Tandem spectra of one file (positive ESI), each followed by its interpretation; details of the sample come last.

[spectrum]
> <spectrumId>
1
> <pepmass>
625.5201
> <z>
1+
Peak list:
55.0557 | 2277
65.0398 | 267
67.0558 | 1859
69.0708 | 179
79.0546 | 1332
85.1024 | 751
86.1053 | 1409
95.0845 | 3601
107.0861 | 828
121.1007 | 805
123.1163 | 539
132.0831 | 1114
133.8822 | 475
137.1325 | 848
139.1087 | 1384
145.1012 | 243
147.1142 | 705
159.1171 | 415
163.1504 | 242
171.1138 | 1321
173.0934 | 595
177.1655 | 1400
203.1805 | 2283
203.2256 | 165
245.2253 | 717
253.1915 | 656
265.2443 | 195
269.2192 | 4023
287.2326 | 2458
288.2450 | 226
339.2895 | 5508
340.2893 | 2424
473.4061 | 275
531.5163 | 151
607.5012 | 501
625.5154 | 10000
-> By mass alone: 159.1171 C12H15+, 137.1325 C10H17+, 123.1163 C9H15+, 121.1007 C9H13+, 79.0546 C6H7+. No confident formula. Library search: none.

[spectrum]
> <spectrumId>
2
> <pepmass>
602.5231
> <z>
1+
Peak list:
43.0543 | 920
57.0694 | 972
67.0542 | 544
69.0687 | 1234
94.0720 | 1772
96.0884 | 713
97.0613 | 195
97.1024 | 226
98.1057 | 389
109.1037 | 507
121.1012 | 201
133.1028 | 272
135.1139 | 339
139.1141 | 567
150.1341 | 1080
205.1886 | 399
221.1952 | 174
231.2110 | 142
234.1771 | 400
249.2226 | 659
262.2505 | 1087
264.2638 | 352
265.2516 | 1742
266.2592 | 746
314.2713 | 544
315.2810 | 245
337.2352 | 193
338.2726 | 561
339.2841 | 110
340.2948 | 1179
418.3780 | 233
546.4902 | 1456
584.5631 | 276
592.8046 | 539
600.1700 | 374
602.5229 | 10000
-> By mass alone: 121.1012 C9H13+, 67.0542 C5H7+, 57.0694 C4H9+, 43.0543 C3H7+. No confident formula. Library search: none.

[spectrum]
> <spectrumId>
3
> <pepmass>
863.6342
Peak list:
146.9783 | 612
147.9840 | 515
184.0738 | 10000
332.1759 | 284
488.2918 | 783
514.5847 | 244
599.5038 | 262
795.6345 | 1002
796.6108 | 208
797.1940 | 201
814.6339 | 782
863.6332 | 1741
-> A weak lead: PC 42:6, C50H88NO8P, [M+H]+. The selected precursor is its M+1 isotope peak.

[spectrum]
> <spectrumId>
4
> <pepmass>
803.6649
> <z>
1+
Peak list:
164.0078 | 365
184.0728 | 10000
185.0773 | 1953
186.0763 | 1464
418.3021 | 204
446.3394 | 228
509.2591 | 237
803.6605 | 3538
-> Ion formula probably C45H92N2O7P+.
Peaks: 803.6605: precursor; 184.0728: C5H15NO4P+

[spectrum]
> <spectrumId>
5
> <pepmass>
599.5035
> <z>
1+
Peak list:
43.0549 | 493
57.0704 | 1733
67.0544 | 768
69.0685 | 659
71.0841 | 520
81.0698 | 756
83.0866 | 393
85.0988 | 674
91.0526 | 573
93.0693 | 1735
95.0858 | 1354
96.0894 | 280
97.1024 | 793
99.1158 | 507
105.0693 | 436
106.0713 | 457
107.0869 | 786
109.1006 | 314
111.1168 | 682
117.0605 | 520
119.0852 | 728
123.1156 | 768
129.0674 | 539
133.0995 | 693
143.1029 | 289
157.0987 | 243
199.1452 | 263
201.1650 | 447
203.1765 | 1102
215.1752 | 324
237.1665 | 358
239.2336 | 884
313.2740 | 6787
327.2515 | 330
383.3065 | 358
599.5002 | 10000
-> Ion formula probably C39H67O4+. Likely class: Glycerolipids.
Peaks: 599.5002: precursor; 327.2515: C19H35O4+; 313.2740: C19H37O3+; 123.1156: C9H15+; 119.0852: C9H11+; 111.1168: C8H15+; 109.1006: C8H13+; 105.0693: C8H9+; 99.1158: C7H15+; 95.0858: C7H11+; 93.0693: C7H9+; 81.0698: C6H9+; 67.0544: C5H7+; 57.0704: C4H9+; 43.0549: C3H7+

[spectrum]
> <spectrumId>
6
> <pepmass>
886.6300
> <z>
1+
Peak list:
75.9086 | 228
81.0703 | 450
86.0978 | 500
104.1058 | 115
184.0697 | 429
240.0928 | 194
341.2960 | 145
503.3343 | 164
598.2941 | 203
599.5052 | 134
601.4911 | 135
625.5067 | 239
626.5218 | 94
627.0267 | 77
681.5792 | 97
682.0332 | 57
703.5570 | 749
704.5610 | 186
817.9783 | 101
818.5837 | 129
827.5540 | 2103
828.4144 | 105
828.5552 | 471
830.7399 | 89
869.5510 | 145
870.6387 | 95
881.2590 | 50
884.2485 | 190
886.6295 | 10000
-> Mass differences fit C3H9N to 827.5540. By mass alone: 81.0703 C6H9+. No confident formula. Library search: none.

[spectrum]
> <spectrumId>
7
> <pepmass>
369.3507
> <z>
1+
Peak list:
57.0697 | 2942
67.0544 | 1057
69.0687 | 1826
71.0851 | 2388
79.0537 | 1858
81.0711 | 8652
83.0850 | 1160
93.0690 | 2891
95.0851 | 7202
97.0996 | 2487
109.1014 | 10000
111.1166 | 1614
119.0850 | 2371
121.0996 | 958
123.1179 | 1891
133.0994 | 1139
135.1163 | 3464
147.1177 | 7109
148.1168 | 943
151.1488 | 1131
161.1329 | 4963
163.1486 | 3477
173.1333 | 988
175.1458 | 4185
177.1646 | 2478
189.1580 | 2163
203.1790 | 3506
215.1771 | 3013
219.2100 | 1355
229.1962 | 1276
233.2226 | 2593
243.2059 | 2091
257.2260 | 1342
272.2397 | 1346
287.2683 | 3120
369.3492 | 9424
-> Ion formula C27H45+; adduct and structure open. A better scan would help confirm this.
Peaks: 369.3492: precursor; 257.2260: C19H29+; 219.2100: C16H27+; 203.1790: C15H23+; 163.1486: C12H19+; 161.1329: C12H17+; 135.1163: C10H15+; 119.0850: C9H11+; 111.1166: C8H15+; 109.1014: C8H13+; 95.0851: C7H11+; 93.0690: C7H9+; 83.0850: C6H11+; 79.0537: C6H7+; 71.0851: C5H11+; 67.0544: C5H7+; 57.0697: C4H9+

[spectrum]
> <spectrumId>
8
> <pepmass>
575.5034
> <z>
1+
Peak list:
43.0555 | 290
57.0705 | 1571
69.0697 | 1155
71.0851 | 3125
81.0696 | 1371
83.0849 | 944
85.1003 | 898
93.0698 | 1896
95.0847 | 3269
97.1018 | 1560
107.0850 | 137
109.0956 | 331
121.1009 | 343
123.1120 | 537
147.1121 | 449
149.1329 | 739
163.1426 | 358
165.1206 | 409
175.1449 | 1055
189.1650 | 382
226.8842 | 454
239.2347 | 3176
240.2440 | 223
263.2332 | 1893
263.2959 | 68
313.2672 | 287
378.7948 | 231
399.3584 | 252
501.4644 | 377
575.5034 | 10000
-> Ion C37H67O4+, likely [M+H-H2O]+ of C37H68O5; structure open.
Peaks: 575.5034: precursor; 501.4644: C34H61O2+; 149.1329: C11H17+; 121.1009: C9H13+; 107.0850: C8H11+; 97.1018: C7H13+; 95.0847: C7H11+; 93.0698: C7H9+; 85.1003: C6H13+; 83.0849: C6H11+; 81.0696: C6H9+; 71.0851: C5H11+; 69.0697: C5H9+; 57.0705: C4H9+

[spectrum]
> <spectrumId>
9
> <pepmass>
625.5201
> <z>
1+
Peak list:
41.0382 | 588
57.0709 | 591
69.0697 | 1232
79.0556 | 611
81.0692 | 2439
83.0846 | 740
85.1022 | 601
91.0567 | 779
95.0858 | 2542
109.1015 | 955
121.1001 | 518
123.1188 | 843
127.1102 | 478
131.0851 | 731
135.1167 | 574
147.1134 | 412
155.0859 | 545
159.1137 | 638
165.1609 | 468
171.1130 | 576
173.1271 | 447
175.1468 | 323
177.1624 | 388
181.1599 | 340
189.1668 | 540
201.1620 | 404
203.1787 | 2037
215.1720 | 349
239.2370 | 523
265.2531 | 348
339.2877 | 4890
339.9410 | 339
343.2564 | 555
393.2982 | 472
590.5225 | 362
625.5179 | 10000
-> By mass alone: 135.1167 C10H15+, 131.0851 C10H11+, 109.1015 C8H13+, 95.0858 C7H11+, 81.0692 C6H9+, 69.0697 C5H9+, 41.0382 C3H5+. No confident formula. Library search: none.

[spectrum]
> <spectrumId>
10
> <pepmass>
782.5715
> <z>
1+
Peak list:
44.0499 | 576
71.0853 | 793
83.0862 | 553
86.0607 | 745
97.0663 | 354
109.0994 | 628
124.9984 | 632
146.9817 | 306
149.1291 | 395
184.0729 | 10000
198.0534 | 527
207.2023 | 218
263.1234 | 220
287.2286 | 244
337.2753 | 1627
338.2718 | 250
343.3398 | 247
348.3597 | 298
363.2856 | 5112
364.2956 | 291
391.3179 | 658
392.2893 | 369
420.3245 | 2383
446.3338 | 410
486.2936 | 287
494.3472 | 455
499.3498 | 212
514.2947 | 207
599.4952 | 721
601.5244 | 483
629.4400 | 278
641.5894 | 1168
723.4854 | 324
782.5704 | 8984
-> By mass alone: 71.0853 C5H11+, 44.0499 C2H6N+. No confident formula. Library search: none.

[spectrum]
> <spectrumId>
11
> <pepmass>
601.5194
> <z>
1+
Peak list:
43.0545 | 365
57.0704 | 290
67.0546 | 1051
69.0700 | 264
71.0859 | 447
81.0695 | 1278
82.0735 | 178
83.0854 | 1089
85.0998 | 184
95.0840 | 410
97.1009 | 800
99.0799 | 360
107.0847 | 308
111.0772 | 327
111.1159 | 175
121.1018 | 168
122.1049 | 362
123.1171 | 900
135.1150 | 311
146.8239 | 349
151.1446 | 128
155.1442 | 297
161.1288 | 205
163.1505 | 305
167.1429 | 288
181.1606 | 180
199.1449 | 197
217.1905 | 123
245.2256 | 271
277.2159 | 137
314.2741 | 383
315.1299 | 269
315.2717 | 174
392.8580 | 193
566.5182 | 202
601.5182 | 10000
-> Ion formula probably C39H69O4+. A better scan would help confirm this.
Peaks: 601.5182: precursor; 277.2159: C18H29O2+; 245.2256: C18H29+; 167.1429: C11H19O+; 123.1171: C9H15+; 121.1018: C9H13+; 111.1159: C8H15+; 107.0847: C8H11+; 99.0799: C6H11O+; 97.1009: C7H13+; 83.0854: C6H11+; 81.0695: C6H9+; 71.0859: C5H11+; 69.0700: C5H9+; 67.0546: C5H7+; 57.0704: C4H9+; 43.0545: C3H7+

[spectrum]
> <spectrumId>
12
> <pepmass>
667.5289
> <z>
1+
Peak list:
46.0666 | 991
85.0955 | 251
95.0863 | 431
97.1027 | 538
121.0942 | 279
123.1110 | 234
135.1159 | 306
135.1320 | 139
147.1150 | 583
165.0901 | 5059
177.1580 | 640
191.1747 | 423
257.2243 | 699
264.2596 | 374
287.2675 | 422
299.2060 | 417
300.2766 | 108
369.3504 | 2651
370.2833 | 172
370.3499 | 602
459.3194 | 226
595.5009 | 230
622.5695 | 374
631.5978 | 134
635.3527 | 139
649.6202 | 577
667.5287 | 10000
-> Ion formula probably C43H71O5+.
Peaks: 667.5287: precursor; 369.3504: C27H45+; 165.0901: C10H13O2+; 135.1159: C10H15+; 95.0863: C7H11+

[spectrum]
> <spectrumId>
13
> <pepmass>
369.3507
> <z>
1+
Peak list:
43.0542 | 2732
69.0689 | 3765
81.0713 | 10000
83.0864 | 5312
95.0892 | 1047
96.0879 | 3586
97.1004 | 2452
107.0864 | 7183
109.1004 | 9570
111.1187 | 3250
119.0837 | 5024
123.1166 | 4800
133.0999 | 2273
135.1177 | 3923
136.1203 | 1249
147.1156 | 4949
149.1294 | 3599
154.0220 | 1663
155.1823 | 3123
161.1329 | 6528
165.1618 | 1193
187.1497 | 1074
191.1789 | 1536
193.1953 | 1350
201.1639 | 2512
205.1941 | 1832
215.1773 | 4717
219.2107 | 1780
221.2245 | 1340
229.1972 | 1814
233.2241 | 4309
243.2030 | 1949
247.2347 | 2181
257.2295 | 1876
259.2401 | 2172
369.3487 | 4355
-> Ion formula C27H45+; adduct and structure open.

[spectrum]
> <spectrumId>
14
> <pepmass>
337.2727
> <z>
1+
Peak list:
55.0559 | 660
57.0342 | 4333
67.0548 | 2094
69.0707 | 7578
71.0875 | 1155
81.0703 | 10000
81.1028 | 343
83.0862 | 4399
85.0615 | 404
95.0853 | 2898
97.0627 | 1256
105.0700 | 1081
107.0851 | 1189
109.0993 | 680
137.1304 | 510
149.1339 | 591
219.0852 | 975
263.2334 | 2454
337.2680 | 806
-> Ion formula probably C21H37O3+. The call may need more than this one scan.
Peaks: 107.0851: C8H11+; 105.0700: C8H9+; 95.0853: C7H11+; 83.0862: C6H11+; 81.0703: C6H9+; 69.0707: C5H9+; 67.0548: C5H7+; 57.0342: C3H5O+

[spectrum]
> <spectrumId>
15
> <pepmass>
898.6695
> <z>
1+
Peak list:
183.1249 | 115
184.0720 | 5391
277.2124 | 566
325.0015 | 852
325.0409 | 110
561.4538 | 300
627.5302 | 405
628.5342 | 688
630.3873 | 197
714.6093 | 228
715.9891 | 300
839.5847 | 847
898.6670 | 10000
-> Ion C54H93NO7P+, likely [M+H-H2O]+ of C54H94NO8P; structure open. A better scan would help confirm this.
Peaks: 898.6670: precursor; 184.0720: C5H15NO4P+

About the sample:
Organism: Homo sapiens
Acquired on: 6545 Q-TOF LC/MS
Title: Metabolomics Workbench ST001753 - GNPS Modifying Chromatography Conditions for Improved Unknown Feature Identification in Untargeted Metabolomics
Keywords: GNPS
